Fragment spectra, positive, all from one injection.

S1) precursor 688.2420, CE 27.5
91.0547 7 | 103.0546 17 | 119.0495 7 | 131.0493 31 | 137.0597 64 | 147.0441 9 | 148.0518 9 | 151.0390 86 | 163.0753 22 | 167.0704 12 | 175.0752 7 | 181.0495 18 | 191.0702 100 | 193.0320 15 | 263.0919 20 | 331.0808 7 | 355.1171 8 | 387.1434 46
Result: Ion formula probably C34H42NO12S+.
Peak assignments: 91.0547 = C7H7+; 103.0546 = C8H7+; 119.0495 = C8H7O+; 131.0493 = C9H7O+; 137.0597 = C8H9O2+; 147.0441 = C9H7O2+; 151.0390 = C8H7O3+; 163.0753 = C10H11O2+; 167.0704 = C9H11O3+; 175.0752 = C11H11O2+; 181.0495 = C9H9O4+; 191.0702 = C11H11O3+; 193.0320 = C10H9O2S+; 263.0919 = C14H15O5+; 331.0808 = C17H15O7+; 355.1171 = C20H19O6+; 387.1434 = C21H23O7+

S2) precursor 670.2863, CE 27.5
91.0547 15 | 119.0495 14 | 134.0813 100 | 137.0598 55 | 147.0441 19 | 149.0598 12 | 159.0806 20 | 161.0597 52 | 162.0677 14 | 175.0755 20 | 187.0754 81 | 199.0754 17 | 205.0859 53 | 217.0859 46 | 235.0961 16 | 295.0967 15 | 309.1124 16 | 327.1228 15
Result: Ranked ion formulas (unconfirmed): C35H44NO12+ (score 0.54, explains 100%). If C35H44NO12+: fragments: 327.1228 C19H19O5+, 309.1124 C19H17O4+, 295.0967 C18H15O4+, 235.0961 C13H15O4+, 217.0859 C13H13O3+, 205.0859 C12H13O3+, 199.0754 C13H11O2+, 187.0754 C12H11O2+, 175.0755 C11H11O2+, 161.0597 C10H9O2+, 159.0806 C11H11O+, 149.0598 C9H9O2+, 147.0441 C9H7O2+, 137.0598 C8H9O2+, 119.0495 C8H7O+, 91.0547 C7H7+.

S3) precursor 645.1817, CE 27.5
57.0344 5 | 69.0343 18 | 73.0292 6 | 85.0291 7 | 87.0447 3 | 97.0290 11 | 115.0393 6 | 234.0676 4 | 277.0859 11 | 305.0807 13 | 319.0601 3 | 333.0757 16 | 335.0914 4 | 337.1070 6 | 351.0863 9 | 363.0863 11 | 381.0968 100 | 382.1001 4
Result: Tentatively Procumbenoside A, COc1cc2c(OC3OCC(O)(CO)C3OC3OCC(O)C(O)C3O)c3c(c(-c4ccc5c(c4)OCO5)c2cc1OC)C(=O)OC3 or a related isomer (C31H32O15, [M+H]+).
Chance of each structure for C31H32O15 [M+H]+: Procumbenoside A, COc1cc2c(OC3OCC(O)(CO)C3OC3OCC(O)C(O)C3O)c3c(c(-c4ccc5c(c4)OCO5)c2cc1OC)C(=O)OC3: 0.14; none of these: 0.86
Peak assignments: 57.0344 = C3H5O+; 69.0343 = C4H5O+; 73.0292 = C3H5O2+; 85.0291 = C4H5O2+; 97.0290 = C5H5O2+; 115.0393 = C5H7O3+; 277.0859 = C18H13O3+; 305.0807 = C19H13O4+; 333.0757 = C20H13O5+; 337.1070 = C20H17O5+; 351.0863 = C20H15O6+; 363.0863 = C21H15O6+; 381.0968 = C21H17O7+

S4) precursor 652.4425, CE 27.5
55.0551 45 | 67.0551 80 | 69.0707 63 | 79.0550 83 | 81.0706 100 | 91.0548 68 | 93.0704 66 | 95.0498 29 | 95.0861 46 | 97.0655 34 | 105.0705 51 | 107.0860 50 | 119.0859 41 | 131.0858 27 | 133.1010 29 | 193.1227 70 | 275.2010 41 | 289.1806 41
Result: C36H62NO9+; most likely C36H58O9 as [M+NH4]+. No structure assigned.
Peak assignments: 55.0551 = C4H7+; 67.0551 = C5H7+; 69.0707 = C5H9+; 79.0550 = C6H7+; 81.0706 = C6H9+; 91.0548 = C7H7+; 93.0704 = C7H9+; 95.0498 = C6H7O+; 95.0861 = C7H11+; 97.0655 = C6H9O+; 105.0705 = C8H9+; 107.0860 = C8H11+; 119.0859 = C9H11+; 131.0858 = C10H11+; 133.1010 = C10H13+; 193.1227 = C12H17O2+; 275.2010 = C18H27O2+; 289.1806 = C18H25O3+

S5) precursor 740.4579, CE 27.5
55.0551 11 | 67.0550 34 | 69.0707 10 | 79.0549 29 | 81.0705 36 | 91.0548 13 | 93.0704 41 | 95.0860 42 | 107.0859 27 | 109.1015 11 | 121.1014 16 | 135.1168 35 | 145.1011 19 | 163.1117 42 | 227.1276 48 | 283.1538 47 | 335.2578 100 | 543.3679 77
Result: Ion formula probably C39H66NO12+.
Peak assignments: 55.0551 = C4H7+; 67.0550 = C5H7+; 69.0707 = C5H9+; 79.0549 = C6H7+; 81.0705 = C6H9+; 91.0548 = C7H7+; 93.0704 = C7H9+; 95.0860 = C7H11+; 107.0859 = C8H11+; 109.1015 = C8H13+; 121.1014 = C9H13+; 135.1168 = C10H15+; 145.1011 = C11H13+; 163.1117 = C11H15O+; 227.1276 = C12H19O4+; 283.1538 = C15H23O5+; 335.2578 = C21H35O3+; 543.3679 = C33H51O6+

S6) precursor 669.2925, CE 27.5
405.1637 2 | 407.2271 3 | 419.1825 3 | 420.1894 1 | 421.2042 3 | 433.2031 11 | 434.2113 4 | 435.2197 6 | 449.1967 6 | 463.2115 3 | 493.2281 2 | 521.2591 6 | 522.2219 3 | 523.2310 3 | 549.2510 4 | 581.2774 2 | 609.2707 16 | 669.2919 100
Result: C37H41N4O8+; most likely C37H40N4O8 as [M+H]+. No structure assigned.
Peak assignments: 419.1825 = C21H27N2O7+; 421.2042 = C29H27NO2+•; 433.2031 = C28H25N4O+; 434.2113 = C30H28NO2+; 463.2115 = C28H31O6+; 493.2281 = C35H29N2O+; 523.2310 = C28H33N3O7+•; 549.2510 = C33H33N4O4+; 581.2774 = C34H37N4O5+ loss of C3H4O3; 609.2707 = C35H37N4O6+ loss of C2H4O2; 669.2919 = precursor

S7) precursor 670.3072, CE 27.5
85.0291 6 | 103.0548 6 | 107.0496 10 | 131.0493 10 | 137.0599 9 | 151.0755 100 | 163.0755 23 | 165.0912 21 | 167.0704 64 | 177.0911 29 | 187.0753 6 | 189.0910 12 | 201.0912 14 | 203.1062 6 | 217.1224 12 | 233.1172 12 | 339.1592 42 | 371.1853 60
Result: C32H48NO14+; most likely C32H44O14 as [M+NH4]+. No structure assigned.
Peak assignments: 85.0291 = C4H5O2+; 103.0548 = C8H7+; 107.0496 = C7H7O+; 131.0493 = C9H7O+; 137.0599 = C8H9O2+; 151.0755 = C9H11O2+; 163.0755 = C10H11O2+; 165.0912 = C10H13O2+; 167.0704 = C9H11O3+; 177.0911 = C11H13O2+; 187.0753 = C12H11O2+; 189.0910 = C12H13O2+; 201.0912 = C13H13O2+; 203.1062 = C13H15O2+; 217.1224 = C14H17O2+; 233.1172 = C14H17O3+; 339.1592 = C21H23O4+; 371.1853 = C22H27O5+

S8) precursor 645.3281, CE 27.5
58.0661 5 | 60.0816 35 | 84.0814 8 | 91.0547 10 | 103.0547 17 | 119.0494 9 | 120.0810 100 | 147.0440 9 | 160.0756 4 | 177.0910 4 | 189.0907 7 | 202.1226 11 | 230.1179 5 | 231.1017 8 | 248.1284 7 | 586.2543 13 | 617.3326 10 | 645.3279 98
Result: C36H45N4O7+; most likely C36H44N4O7 as [M+H]+. No structure assigned.
Peak assignments: 58.0661 = C3H8N+; 60.0816 = C3H10N+; 84.0814 = C5H10N+; 91.0547 = C7H7+; 103.0547 = C8H7+; 119.0494 = C8H7O+; 120.0810 = C8H10N+; 147.0440 = C9H7O2+; 189.0907 = C12H13O2+; 202.1226 = C13H16NO+; 230.1179 = C14H16NO2+; 231.1017 = C14H15O3+; 248.1284 = C14H18NO3+; 586.2543 = C33H36N3O7+ loss of C3H9N; 617.3326 = C35H45N4O6+ loss of CO; 645.3279 = precursor

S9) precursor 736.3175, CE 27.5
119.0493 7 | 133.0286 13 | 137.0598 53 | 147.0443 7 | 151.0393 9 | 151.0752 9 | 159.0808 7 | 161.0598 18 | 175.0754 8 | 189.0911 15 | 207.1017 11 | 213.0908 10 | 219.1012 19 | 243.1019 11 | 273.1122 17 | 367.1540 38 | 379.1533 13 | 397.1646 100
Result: Ranked ion formulas (unconfirmed): C36H50NO15+ (score 0.62, explains 95%). If right, neutral C36H46O15, [M+NH4]+. If C36H50NO15+: assigned ions: 397.1646 C23H25O6+, 367.1540 C22H23O5+, 273.1122 C16H17O4+, 243.1019 C15H15O3+, 219.1012 C13H15O3+, 213.0908 C14H13O2+, 207.1017 C12H15O3+, 189.0911 C12H13O2+, 175.0754 C11H11O2+, 161.0598 C10H9O2+, 159.0808 C11H11O+, 151.0752 C9H11O2+, 151.0393 C8H7O3+, 147.0443 C9H7O2+, 137.0598 C8H9O2+, 133.0286 C8H5O2+, 119.0493 C8H7O+.

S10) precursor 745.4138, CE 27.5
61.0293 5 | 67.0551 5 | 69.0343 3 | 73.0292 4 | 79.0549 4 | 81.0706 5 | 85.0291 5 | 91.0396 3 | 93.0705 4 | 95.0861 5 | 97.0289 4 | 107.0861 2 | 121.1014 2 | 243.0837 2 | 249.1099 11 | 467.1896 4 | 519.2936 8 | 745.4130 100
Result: C39H62NaO12+; most likely C39H62O12 as [M+Na]+. No structure assigned.
Peak assignments: 61.0293 = C2H5O2+; 67.0551 = C5H7+; 69.0343 = C4H5O+; 73.0292 = C3H5O2+; 79.0549 = C6H7+; 81.0706 = C6H9+; 85.0291 = C4H5O2+; 91.0396 = C3H7O3+; 93.0705 = C7H9+; 95.0861 = C7H11+; 97.0289 = C5H5O2+; 107.0861 = C8H11+; 121.1014 = C9H13+; 243.0837 = C9H16NaO6+; 249.1099 = C12H18NaO4+; 467.1896 = C21H32NaO10+; 519.2936 = C27H44NaO8+; 745.4130 = precursor

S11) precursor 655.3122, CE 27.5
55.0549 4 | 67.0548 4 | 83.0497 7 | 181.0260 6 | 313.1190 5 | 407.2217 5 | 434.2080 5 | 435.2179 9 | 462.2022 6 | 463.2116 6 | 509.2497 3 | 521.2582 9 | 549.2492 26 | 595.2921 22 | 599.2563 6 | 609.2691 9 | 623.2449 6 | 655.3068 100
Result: Mass differences fit C2H4O2 to 595.2921. Fragments with one fitting formula: 83.0497 C5H7O+.

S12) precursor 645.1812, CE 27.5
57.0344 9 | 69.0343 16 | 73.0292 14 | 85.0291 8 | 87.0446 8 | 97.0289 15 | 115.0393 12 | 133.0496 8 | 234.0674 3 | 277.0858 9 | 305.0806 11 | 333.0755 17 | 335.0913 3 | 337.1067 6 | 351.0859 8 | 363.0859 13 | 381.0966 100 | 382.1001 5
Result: Tentatively Procumbenoside A, COc1cc2c(OC3OCC(O)(CO)C3OC3OCC(O)C(O)C3O)c3c(c(-c4ccc5c(c4)OCO5)c2cc1OC)C(=O)OC3 or a related isomer (C31H32O15, [M+H]+). Class: Lignan glycosides.
Chance of each structure for C31H32O15 [M+H]+: Procumbenoside A, COc1cc2c(OC3OCC(O)(CO)C3OC3OCC(O)C(O)C3O)c3c(c(-c4ccc5c(c4)OCO5)c2cc1OC)C(=O)OC3: 0.14; none of these: 0.86
Peak assignments: 57.0344 = C3H5O+; 69.0343 = C4H5O+; 73.0292 = C3H5O2+; 85.0291 = C4H5O2+; 87.0446 = C4H7O2+; 97.0289 = C5H5O2+; 115.0393 = C5H7O3+; 133.0496 = C5H9O4+; 277.0858 = C18H13O3+; 305.0806 = C19H13O4+; 333.0755 = C20H13O5+; 337.1067 = C20H17O5+; 351.0859 = C20H15O6+; 363.0859 = C21H15O6+; 381.0966 = C21H17O7+

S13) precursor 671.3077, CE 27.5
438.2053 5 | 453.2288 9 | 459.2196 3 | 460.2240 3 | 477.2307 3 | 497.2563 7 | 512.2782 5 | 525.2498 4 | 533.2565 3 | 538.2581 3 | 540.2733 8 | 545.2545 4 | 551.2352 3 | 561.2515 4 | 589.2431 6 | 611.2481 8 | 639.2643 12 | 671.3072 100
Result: C37H43N4O8+; most likely C37H42N4O8 as [M+H]+. No structure assigned. Class: Tetrapyrroles and derivatives.
Chance of each structure for C37H42N4O8 [M+H]+: CCC1c2cc3[nH]c(c(C(=O)C(=O)OC)c4nc(cc5[nH]c(cc(n2)C1C)c(C(C)=O)c5C)C(C)C4CCC(=O)OC)c(C(=O)OC)c3C: 0.14; none of these: 0.86
Peak assignments: 460.2240 = C27H30N3O4+; 477.2307 = C32H31NO3+•; 497.2563 = C30H33N4O3+; 525.2498 = C31H33N4O4+; 589.2431 = C32H35N3O8+•; 671.3072 = precursor

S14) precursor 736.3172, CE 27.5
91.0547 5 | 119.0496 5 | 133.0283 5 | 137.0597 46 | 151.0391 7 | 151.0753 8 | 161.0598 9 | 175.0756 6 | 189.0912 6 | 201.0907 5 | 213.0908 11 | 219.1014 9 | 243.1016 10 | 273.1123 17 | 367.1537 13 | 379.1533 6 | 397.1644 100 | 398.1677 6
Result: Ranked ion formulas (unconfirmed): C36H50NO15+ (score 0.58, explains 96%). If C36H50NO15+: peaks explained: 397.1644 C23H25O6+, 367.1537 C22H23O5+, 273.1123 C16H17O4+, 243.1016 C15H15O3+, 219.1014 C13H15O3+, 213.0908 C14H13O2+, 201.0907 C13H13O2+, 189.0912 C12H13O2+, 175.0756 C11H11O2+, 161.0598 C10H9O2+, 151.0753 C9H11O2+, 151.0391 C8H7O3+, 137.0597 C8H9O2+, 133.0283 C8H5O2+, 119.0496 C8H7O+, 91.0547 C7H7+.

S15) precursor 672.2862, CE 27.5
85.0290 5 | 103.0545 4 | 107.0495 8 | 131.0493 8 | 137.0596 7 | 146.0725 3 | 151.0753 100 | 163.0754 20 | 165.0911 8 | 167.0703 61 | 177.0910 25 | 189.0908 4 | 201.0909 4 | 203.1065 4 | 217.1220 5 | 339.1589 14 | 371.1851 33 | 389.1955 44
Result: Ranked ion formulas (unconfirmed): C31H46NO15+ (score 0.81, explains 97%). If right, neutral C31H42O15, [M+NH4]+. If C31H46NO15+: main product ions: 389.1955 C22H29O6+, 371.1851 C22H27O5+, 339.1589 C21H23O4+, 217.1220 C14H17O2+, 189.0908 C12H13O2+, 177.0910 C11H13O2+, 167.0703 C9H11O3+, 165.0911 C10H13O2+, 163.0754 C10H11O2+, 151.0753 C9H11O2+, 137.0596 C8H9O2+, 131.0493 C9H7O+, 107.0495 C7H7O+, 103.0545 C8H7+, 85.0290 C4H5O2+.

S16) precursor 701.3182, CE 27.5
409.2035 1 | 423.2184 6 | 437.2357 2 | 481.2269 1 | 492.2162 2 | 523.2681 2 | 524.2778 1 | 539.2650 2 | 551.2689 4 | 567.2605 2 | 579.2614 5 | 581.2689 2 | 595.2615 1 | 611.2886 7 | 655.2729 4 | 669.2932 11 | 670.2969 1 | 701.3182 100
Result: Ion formula probably C38H45N4O9+.
Peak assignments: 409.2035 = C26H25N4O+; 437.2357 = C30H31NO2+•; 551.2689 = C35H37NO5+•; 579.2614 = C34H35N4O5+; 669.2932 = C37H41N4O8+ loss of CH4O; 701.3182 = precursor

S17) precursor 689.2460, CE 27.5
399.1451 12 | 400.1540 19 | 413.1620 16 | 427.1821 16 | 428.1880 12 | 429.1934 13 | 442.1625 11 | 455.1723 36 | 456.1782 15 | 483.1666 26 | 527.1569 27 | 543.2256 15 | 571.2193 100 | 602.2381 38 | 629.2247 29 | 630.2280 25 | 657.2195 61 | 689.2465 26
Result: Mass differences fit CH4O to 657.2195, C2H4O2 to 629.2247.

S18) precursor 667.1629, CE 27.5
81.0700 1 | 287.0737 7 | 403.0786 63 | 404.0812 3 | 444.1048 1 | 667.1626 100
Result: Tentatively Procumbenoside A, COc1cc2c(OC3OCC(O)(CO)C3OC3OCC(O)C(O)C3O)c3c(c(-c4ccc5c(c4)OCO5)c2cc1OC)C(=O)OC3 or a related isomer (C31H32O15, [M+Na]+). Class: Lignan glycosides.
Chance of each structure for C31H32O15 [M+Na]+: Procumbenoside A, COc1cc2c(OC3OCC(O)(CO)C3OC3OCC(O)C(O)C3O)c3c(c(-c4ccc5c(c4)OCO5)c2cc1OC)C(=O)OC3: 0.27; none of these: 0.73
Peak assignments: 287.0737 = C10H16NaO8+; 403.0786 = C21H16NaO7+; 667.1626 = precursor

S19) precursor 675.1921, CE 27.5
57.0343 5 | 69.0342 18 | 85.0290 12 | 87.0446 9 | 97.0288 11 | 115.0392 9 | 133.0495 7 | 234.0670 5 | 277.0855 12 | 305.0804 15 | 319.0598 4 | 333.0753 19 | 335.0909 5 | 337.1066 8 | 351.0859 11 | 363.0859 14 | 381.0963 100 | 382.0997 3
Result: Tentatively COc1cc2c(OC3OCC(O)C(O)C3OC3OC(CO)C(O)C(O)C3O)c3c(c(-c4ccc5c(c4)OCO5)c2cc1OC)C(=O)OC3 or a related isomer (C32H34O16, [M+H]+). Class: Lignan glycosides.
Chance of each structure for C32H34O16 [M+H]+: COc1cc2c(OC3OC(COC4OCC(O)C(O)C4O)C(O)C(O)C3O)c3c(c(-c4ccc5c(c4)OCO5)c2cc1OC)C(=O)OC3: 0.12; COc1cc2c(OC3OC(CO)C(O)C(O)C3OC3OCC(O)C(O)C3O)c3c(c(-c4ccc5c(c4)OCO5)c2cc1OC)C(=O)OC3 (in silico): 0.04; COc1cc2c(OC3OCC(O)C(O)C3OC3OC(CO)C(O)C(O)C3O)c3c(c(-c4ccc5c(c4)OCO5)c2cc1OC)C(=O)OC3: 0.04; none of these: 0.80
Peak assignments: 57.0343 = C3H5O+; 69.0342 = C4H5O+; 85.0290 = C4H5O2+; 87.0446 = C4H7O2+; 97.0288 = C5H5O2+; 115.0392 = C5H7O3+; 133.0495 = C5H9O4+; 277.0855 = C18H13O3+; 305.0804 = C19H13O4+; 319.0598 = C19H11O5+; 333.0753 = C20H13O5+; 335.0909 = C20H15O5+; 337.1066 = C20H17O5+; 351.0859 = C20H15O6+; 363.0859 = C21H15O6+; 381.0963 = C21H17O7+

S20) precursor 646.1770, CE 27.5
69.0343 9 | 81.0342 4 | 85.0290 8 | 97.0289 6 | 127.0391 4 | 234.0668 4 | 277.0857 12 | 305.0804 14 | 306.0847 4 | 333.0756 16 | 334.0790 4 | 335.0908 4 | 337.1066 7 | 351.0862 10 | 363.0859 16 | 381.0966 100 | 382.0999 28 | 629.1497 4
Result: Ion formula probably C30H32NO15+.
Peak assignments: 69.0343 = C4H5O+; 81.0342 = C5H5O+; 85.0290 = C4H5O2+; 97.0289 = C5H5O2+; 127.0391 = C6H7O3+; 277.0857 = C18H13O3+; 305.0804 = C19H13O4+; 333.0756 = C20H13O5+; 337.1066 = C20H17O5+; 351.0862 = C20H15O6+; 363.0859 = C21H15O6+; 381.0966 = C21H17O7+

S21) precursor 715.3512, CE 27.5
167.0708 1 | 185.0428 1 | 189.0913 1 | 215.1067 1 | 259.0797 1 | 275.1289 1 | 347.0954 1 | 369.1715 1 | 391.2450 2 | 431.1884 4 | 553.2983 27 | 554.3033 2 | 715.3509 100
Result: Ion formula probably C33H56NaO15+.
Peak assignments: 275.1289 = C16H19O4+; 347.0954 = C12H20NaO10+; 391.2450 = C21H36NaO5+; 431.1884 = C18H32NaO10+; 553.2983 = C27H46NaO10+; 715.3509 = precursor

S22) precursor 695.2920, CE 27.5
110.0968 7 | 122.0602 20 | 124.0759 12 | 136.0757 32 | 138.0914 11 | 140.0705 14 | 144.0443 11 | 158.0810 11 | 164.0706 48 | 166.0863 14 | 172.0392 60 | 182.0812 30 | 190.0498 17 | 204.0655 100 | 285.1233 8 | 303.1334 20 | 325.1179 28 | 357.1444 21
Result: C35H43N4O11+; most likely C35H42N4O11 as [M+H]+. No structure assigned.
Peak assignments: 110.0968 = C7H12N+; 122.0602 = C7H8NO+; 124.0759 = C7H10NO+; 136.0757 = C8H10NO+; 138.0914 = C8H12NO+; 140.0705 = C7H10NO2+; 144.0443 = C9H6NO+; 158.0810 = C7H12NO3+; 164.0706 = C9H10NO2+; 166.0863 = C9H12NO2+; 172.0392 = C10H6NO2+; 182.0812 = C9H12NO3+; 190.0498 = C10H8NO3+; 204.0655 = C11H10NO3+; 285.1233 = C16H17N2O3+; 303.1334 = C16H19N2O4+; 325.1179 = C18H17N2O4+; 357.1444 = C19H21N2O5+

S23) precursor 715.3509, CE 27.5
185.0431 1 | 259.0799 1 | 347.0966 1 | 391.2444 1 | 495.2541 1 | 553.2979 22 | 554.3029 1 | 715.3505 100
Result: C33H56NaO15+; most likely C33H56O15 as [M+Na]+. No structure assigned.
Peak assignments: 347.0966 = C14H19O10+; 553.2979 = C27H46NaO10+; 715.3505 = precursor

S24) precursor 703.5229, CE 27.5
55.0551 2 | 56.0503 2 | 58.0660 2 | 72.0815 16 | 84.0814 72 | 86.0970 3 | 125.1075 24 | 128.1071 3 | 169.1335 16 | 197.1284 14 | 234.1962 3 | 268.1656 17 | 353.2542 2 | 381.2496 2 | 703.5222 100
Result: Fragments with one fitting formula: 169.1335 C9H17N2O+, 125.1075 C7H13N2+.

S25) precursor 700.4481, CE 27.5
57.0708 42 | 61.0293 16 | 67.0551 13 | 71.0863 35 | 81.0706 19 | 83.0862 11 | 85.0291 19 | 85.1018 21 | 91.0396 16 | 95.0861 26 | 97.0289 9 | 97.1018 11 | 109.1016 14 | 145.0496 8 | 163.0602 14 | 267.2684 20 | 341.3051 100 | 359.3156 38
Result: Ion formula probably C33H66NO14+.
Peak assignments: 57.0708 = C4H9+; 61.0293 = C2H5O2+; 67.0551 = C5H7+; 71.0863 = C5H11+; 81.0706 = C6H9+; 83.0862 = C6H11+; 85.0291 = C4H5O2+; 85.1018 = C6H13+; 91.0396 = C3H7O3+; 95.0861 = C7H11+; 97.0289 = C5H5O2+; 97.1018 = C7H13+; 109.1016 = C8H13+; 145.0496 = C6H9O4+; 163.0602 = C6H11O5+; 267.2684 = C18H35O+; 341.3051 = C21H41O3+; 359.3156 = C21H43O4+

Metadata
Study organism: Rostellularia procumbens
MS platform: Q Exactive
Title: Reference metabolome of Rostellularia procumbens, several tissues, redundant spectra removed
